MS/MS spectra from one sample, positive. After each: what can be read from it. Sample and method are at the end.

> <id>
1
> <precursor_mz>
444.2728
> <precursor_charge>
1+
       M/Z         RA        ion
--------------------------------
    65.961          3
   173.132          4  C13H17+
   324.232          4 C22H30NO+
   361.090          4
   366.242         58 C24H32NO2+ loss of C2H6O3
   384.252         16 C24H34NO3+ loss of C2H4O2
   426.265         24 C26H36NO4+ loss of H2O
   444.274        100 precursor
//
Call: Ion C26H38NO5+, likely [M+H]+ of C26H37NO5; structure open. (p = 0.72). It comes off at 131 s.
Structure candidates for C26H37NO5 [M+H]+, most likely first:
- 12-acetyllucidusculine, C=C1C2CC3(C1OC(C)=O)C1CC4C5(C)CCC(O)C4(C1N(CC)C5)C3CC2OC(C)=O 0.22
- none of these 0.78

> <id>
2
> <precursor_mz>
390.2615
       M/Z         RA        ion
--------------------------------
    58.066          8   C3H8N+
    63.009          3   CH3O3+
    83.951          3
    92.004          4
    93.070          3    C7H9+
   105.070          4    C8H9+
   171.008          3
   179.085          4  C14H11+
   181.104          3
   195.049          3
   195.117          3  C15H15+
   208.123          3
   222.050          3
   223.147          4
   249.163          4
   252.913          3
   294.178          4
   294.222          5 C21H28N+ loss of C2H8O4
   312.231         59 C21H30NO+ loss of C2H6O3
   346.028          4
   372.251         22 C23H34NO3+ loss of H2O
   379.728          3
   380.734         13
   381.236          4
   390.263        100 precursor
//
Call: Best ion formula, uncertain: C23H36NO4+. A better scan would help confirm this. (p = 0.74). It comes off at 115 s.

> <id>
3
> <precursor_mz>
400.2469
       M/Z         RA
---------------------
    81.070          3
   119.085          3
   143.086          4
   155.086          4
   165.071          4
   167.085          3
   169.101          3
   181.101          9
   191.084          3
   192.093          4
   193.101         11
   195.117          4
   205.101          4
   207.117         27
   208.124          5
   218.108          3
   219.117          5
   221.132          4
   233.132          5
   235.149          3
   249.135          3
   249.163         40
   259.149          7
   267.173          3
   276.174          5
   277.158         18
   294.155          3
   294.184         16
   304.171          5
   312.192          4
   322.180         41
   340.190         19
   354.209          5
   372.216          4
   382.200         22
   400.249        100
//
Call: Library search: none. No confident formula. Low-mass fragments fit 169.101 C13H13+, 155.086 C12H11+, 143.086 C11H11+, 119.085 C9H11+, 81.070 C6H9+. It comes off at 126 s.

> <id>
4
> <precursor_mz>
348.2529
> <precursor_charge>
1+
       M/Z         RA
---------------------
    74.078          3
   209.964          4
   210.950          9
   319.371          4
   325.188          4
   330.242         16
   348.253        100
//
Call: Best ion formula, uncertain: C21H34NO3+. It comes off at 61 s.

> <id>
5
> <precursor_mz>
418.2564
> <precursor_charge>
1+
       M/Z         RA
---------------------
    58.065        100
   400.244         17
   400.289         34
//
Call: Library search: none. No confident formula. Mass differences fit H2O to 400.244. Low-mass fragments fit 58.065 C3H8N+. It comes off at 111 s.

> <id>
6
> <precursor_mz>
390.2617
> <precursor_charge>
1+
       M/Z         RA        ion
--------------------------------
    58.066         10   C3H8N+
    81.070          3
   105.069          2
   131.084          3
   133.100          3  C10H13+
   141.068          3
   143.085          3
   155.084          2
   157.100          3  C12H13+
   169.100          3
   181.100          4
   195.116          2
   207.115          3
   223.146          4
   249.162          4
   267.172          3
   294.220          8
   312.230         75
   372.251         35
   390.261        100 precursor
//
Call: Ion C23H36NO4+, likely [M+H]+ of C23H35NO4; structure open. (p = 0.76). It comes off at 112 s.

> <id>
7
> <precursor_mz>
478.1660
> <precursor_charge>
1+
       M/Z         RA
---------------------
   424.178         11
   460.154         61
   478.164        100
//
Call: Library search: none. Tentative formulas, best first: C22H33KNO6S+, score 0.44. Mass differences fit H2O to 460.154. It comes off at 124 s.

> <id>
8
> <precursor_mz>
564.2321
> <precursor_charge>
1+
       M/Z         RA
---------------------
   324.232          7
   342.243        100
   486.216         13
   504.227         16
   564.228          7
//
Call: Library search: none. Tentative formulas, best first: C24H38NO14+, score 0.25. It comes off at 99 s.

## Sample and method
MS platform: LTQ Orbitrap
Preparation in this study: Pure compounds analysed by LC-MS/MS on an LTQ Orbitrap in positive ion mode.
Study design: A set of pure natural compounds isolated from various plant species by a company, run as standards for MS/MS spectral library building. No experimental comparison is designed.
Run details: run type: standard; material: pure plant-isolated natural compound; method: LTQ Orbitrap, positive mode
Dataset: MSMS-Chooser-[PF078-Stds-01]
Keywords: Natural produtcs, Plant isolated compounds, Pure compounds
